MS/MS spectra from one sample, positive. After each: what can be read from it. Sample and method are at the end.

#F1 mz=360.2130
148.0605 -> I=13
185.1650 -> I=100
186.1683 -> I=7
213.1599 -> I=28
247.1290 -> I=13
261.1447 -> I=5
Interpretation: C16H30N3O6+; most likely C16H29N3O6 as [M+H]+. No structure assigned. (p = 1.00). Retention 0.6 min.
Chance of each structure for C16H29N3O6 [M+H]+: Leu-Val-Glu, CC(C)CC(N)C(=O)NC(C(=O)NC(CCC(=O)O)C(=O)O)C(C)C, p=0.07; Ile-Val-Glu, CCC(C)C(N)C(=O)NC(C(=O)NC(CCC(=O)O)C(=O)O)C(C)C, p=0.05; other, p=0.88

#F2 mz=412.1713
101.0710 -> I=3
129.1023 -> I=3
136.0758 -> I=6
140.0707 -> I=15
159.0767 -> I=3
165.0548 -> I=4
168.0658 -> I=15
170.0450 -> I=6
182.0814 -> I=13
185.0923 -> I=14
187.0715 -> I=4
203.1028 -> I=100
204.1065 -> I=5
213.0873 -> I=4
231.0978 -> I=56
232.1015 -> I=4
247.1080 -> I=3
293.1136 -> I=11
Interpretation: Tentatively Thr-Glu-Tyr, CC(O)C(N)C(=O)NC(CCC(=O)O)C(=O)NC(Cc1ccc(O)cc1)C(=O)O or a related isomer (C18H25N3O8, [M+H]+). (p = 0.52). Retention 0.6 min.
Chance of each structure for C18H25N3O8 [M+H]+: Thr-Glu-Tyr, CC(O)C(N)C(=O)NC(CCC(=O)O)C(=O)NC(Cc1ccc(O)cc1)C(=O)O, p=0.25; other, p=0.75

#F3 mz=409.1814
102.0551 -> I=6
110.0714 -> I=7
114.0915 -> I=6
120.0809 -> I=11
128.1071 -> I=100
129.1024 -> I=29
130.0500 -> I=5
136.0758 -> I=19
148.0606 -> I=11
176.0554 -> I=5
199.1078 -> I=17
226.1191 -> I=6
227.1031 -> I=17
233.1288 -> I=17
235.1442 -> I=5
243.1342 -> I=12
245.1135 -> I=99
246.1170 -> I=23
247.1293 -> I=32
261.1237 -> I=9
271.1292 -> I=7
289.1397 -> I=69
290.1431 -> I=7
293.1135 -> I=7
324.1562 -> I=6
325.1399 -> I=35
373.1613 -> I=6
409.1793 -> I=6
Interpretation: C16H29N2O10+; most likely C16H28N2O10 as [M+H]+. No structure assigned. (p = 0.76). Retention 0.6 min.

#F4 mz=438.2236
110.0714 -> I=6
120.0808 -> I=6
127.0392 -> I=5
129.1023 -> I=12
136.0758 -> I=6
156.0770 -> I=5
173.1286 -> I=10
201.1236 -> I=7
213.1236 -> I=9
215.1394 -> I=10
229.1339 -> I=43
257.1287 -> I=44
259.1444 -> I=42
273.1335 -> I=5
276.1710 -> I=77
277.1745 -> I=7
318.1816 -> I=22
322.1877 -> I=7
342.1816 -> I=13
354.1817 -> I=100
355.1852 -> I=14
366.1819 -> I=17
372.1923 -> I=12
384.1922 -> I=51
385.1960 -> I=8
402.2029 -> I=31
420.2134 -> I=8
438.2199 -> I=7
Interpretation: C21H32N3O7+; most likely C21H31N3O7 as [M+H]+. No structure assigned. (p = 0.74). Retention 0.6 min.

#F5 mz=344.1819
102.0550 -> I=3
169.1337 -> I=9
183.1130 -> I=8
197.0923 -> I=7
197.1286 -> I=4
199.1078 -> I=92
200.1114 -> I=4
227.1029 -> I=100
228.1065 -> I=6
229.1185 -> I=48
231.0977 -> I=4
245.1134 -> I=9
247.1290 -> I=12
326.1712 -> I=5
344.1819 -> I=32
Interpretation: Tentatively Pro-Glu-Val, CC(C)C(NC(=O)C(CCC(=O)O)NC(=O)C1CCCN1)C(=O)O or a related isomer (C15H25N3O6, [M+H]+). (p = 0.63). Retention 0.6 min.
Chance of each structure for C15H25N3O6 [M+H]+: Pro-Glu-Val, CC(C)C(NC(=O)C(CCC(=O)O)NC(=O)C1CCCN1)C(=O)O, p=0.63; other, p=0.37

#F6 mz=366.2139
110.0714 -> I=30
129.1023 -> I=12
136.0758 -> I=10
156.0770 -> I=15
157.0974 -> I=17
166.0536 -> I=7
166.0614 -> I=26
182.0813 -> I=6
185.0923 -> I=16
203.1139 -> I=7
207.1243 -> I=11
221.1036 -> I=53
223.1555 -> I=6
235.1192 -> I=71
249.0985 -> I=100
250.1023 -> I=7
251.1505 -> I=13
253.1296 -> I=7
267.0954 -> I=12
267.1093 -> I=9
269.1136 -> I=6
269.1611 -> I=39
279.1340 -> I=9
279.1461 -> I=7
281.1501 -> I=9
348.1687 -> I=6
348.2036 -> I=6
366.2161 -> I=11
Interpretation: Tentatively CCC(C)C(NC(=O)C(Cc1cnc[nH]1)NC(=O)C1CCCN1)C(=O)O or a related isomer (C17H27N5O4, [M+H]+). (p = 0.51). Retention 0.7 min.
Chance of each structure for C17H27N5O4 [M+H]+: CC(C)CC(NC(=O)C(Cc1cnc[nH]1)NC(=O)C1CCCN1)C(=O)O, p=0.11; CCC(C)C(NC(=O)C(Cc1cnc[nH]1)NC(=O)C1CCCN1)C(=O)O, p=0.06; other, p=0.83

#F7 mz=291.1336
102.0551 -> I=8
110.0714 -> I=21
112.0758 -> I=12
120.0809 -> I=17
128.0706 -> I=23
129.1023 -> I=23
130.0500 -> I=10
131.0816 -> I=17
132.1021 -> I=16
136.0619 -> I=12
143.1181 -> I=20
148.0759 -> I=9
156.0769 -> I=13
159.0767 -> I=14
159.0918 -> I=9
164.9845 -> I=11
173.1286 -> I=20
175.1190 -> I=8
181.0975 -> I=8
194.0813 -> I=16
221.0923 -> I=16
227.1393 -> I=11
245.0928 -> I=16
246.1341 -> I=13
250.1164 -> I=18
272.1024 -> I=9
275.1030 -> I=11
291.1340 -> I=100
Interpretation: C15H19N2O4+; most likely C15H18N2O4 as [M+H]+. No structure assigned. A better scan would help confirm this. (p = 0.85). Retention 0.7 min.
Chance of each structure for C15H18N2O4 [M+H]+: 2-(butanoylamino)-3-(5-hydroxy-1H-indol-3-yl)propanoic acid, CCCC(=O)NC(Cc1c[nH]c2ccc(O)cc12)C(=O)O, p=0.23; other, p=0.77

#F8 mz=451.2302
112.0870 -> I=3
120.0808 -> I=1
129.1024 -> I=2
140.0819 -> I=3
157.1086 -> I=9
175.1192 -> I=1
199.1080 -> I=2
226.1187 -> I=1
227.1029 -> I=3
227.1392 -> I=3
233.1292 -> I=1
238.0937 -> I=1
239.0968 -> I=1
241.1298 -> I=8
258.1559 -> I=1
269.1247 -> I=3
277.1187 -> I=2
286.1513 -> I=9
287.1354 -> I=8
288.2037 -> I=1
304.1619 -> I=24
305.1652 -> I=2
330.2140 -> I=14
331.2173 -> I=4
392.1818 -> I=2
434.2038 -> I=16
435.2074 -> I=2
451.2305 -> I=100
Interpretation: Tentatively Arg-Glu-Phe, NC(N)=NCCCC(N)C(=O)NC(CCC(=O)O)C(=O)NC(Cc1ccccc1)C(=O)O or a related isomer (C20H30N6O6, [M+H]+). (p = 0.52). Retention 0.7 min.
Chance of each structure for C20H30N6O6 [M+H]+: Arg-Glu-Phe, NC(N)=NCCCC(N)C(=O)NC(CCC(=O)O)C(=O)NC(Cc1ccccc1)C(=O)O, p=0.22; other, p=0.78

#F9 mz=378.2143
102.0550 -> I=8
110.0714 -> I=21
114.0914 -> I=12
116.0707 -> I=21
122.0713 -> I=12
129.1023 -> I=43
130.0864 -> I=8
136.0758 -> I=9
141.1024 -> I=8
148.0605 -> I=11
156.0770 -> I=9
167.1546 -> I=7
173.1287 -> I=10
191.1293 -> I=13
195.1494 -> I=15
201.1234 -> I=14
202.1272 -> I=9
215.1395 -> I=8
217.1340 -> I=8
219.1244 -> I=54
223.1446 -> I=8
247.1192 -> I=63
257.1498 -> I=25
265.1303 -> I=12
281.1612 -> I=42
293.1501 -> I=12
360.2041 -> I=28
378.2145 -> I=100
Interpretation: Tentative composition C18H28N5O4+. (p = 0.89). Retention 0.7 min.

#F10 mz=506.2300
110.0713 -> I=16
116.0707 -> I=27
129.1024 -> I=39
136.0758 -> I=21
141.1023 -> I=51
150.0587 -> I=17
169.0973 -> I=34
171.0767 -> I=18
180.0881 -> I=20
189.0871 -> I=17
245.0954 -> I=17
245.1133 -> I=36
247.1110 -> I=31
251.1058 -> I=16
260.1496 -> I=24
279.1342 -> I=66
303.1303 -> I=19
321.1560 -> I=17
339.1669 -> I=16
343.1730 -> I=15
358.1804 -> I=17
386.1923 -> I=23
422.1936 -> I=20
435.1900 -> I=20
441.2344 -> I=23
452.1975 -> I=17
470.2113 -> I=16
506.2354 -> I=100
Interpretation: Mass differences fit 3 H2O to 452.1975. Fragments with one fitting formula: 169.0973 C8H13N2O2+, 141.1023 C7H13N2O+, 116.0707 C5H10NO2+. Retention 0.7 min.

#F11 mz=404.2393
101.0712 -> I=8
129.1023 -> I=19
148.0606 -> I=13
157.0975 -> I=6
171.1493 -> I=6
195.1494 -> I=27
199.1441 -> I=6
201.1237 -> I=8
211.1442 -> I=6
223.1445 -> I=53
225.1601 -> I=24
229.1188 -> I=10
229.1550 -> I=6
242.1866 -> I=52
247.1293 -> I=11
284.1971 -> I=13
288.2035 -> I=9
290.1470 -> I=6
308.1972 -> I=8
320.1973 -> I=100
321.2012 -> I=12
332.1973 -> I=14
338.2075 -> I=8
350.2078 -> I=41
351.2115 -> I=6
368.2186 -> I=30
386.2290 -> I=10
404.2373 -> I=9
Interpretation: C18H34N3O7+; most likely C18H33N3O7 as [M+H]+. No structure assigned. (p = 0.78). Retention 0.7 min.

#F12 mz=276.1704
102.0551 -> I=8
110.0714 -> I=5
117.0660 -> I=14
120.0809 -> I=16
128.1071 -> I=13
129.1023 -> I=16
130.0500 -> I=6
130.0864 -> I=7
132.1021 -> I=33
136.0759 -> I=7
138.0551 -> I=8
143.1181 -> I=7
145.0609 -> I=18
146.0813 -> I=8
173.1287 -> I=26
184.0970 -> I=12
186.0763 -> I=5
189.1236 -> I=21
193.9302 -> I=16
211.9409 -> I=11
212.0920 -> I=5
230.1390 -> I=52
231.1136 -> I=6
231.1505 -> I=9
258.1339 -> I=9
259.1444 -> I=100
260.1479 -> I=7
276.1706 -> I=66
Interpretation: Composition C15H22N3O2+; not identified further. Likely class: Carboxylic acids and derivatives. A better scan would help confirm this. (p = 0.97). Retention 0.7 min.
Chance of each structure for C15H21N3O2 [M+H]+: 3-(4-aminobutyl)-6-benzylpiperazine-2,5-dione, NCCCCC1NC(=O)C(Cc2ccccc2)NC1=O, p=0.35; other, p=0.65

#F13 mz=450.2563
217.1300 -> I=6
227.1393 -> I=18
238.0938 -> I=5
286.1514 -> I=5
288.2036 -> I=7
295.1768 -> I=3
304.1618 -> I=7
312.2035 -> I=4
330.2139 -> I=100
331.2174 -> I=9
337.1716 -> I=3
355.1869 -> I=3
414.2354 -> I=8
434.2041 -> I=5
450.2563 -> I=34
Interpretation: No annotation. Retention 0.7 min.

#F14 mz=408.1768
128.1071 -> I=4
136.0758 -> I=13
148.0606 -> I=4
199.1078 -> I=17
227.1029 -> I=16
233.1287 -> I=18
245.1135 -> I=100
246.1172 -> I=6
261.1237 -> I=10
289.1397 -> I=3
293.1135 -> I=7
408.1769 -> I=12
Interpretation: Tentatively Pro-Glu-Tyr, O=C(O)CCC(NC(=O)C1CCCN1)C(=O)NC(Cc1ccc(O)cc1)C(=O)O or a related isomer (C19H25N3O7, [M+H]+). (p = 0.52). Retention 0.8 min.
Chance of each structure for C19H25N3O7 [M+H]+: Pro-Glu-Tyr, O=C(O)CCC(NC(=O)C1CCCN1)C(=O)NC(Cc1ccc(O)cc1)C(=O)O, p=0.30; other, p=0.70

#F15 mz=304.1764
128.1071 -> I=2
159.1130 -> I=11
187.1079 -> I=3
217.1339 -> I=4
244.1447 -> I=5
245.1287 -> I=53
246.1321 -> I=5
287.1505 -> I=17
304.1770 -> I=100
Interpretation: Tentatively N=C(N)NCCCC1NC(=O)C(Cc2ccccc2)NC1=O or a related isomer (C15H21N5O2, [M+H]+). (p = 0.60). Retention 0.8 min.
Chance of each structure for C15H21N5O2 [M+H]+: N=C(N)NCCCC1NC(=O)C(Cc2ccccc2)NC1=O, p=0.60; other, p=0.40

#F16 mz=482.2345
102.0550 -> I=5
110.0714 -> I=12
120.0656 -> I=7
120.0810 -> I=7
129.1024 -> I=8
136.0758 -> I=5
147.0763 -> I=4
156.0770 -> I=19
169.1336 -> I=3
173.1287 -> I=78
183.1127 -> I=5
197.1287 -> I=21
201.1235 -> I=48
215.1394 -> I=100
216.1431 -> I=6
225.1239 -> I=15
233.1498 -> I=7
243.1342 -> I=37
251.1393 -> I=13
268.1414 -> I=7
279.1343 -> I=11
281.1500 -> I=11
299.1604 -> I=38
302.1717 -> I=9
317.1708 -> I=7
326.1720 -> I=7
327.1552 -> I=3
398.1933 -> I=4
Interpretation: Tentative composition C19H36N3O11+. (p = 0.68). Retention 0.8 min.

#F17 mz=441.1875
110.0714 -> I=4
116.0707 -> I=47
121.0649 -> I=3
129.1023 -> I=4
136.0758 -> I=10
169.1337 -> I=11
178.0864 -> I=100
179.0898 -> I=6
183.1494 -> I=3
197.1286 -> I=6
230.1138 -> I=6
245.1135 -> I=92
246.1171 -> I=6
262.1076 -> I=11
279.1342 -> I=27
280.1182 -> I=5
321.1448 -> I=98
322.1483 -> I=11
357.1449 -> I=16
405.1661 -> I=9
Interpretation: C20H29N2O9+; most likely C20H28N2O9 as [M+H]+. No structure assigned. A better scan would help confirm this. (p = 0.86). Retention 0.8 min.

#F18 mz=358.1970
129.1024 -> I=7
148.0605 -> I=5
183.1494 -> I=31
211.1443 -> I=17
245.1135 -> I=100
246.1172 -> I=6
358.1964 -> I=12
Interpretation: Tentatively Ile-Pro-Glu, CCC(C)C(N)C(=O)N1CCCC1C(=O)NC(CCC(=O)O)C(=O)O or a related isomer (C16H27N3O6, [M+H]+). (p = 0.52). Retention 0.8 min.
Chance of each structure for C16H27N3O6 [M+H]+: Ile-Pro-Glu, CCC(C)C(N)C(=O)N1CCCC1C(=O)NC(CCC(=O)O)C(=O)O, p=0.16; Leu-Pro-Glu, CC(C)CC(N)C(=O)N1CCCC1C(=O)NC(CCC(=O)O)C(=O)O, p=0.10; other, p=0.74

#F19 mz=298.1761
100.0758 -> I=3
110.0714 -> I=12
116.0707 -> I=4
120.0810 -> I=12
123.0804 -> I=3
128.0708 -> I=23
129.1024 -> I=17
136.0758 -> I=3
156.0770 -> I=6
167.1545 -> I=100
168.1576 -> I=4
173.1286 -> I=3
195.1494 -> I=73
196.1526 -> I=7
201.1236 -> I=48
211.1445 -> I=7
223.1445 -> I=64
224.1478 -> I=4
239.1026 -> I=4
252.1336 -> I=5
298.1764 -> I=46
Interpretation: Tentative composition C14H24N3O4+. (p = 0.52). Retention 0.8 min.

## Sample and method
Organism: Paraburkholderia sp. GV052
MS platform: Q Exactive
Study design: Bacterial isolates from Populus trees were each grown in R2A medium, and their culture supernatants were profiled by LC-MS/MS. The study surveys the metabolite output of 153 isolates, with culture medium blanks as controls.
Strain: Paraburkholderia sp. GV052
Method: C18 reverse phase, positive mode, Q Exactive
Medium: R2A
Extract: methanol-water (1:1)
Material: culture supernatant
Dataset: Populus trees 153 microbial isolates
Accession: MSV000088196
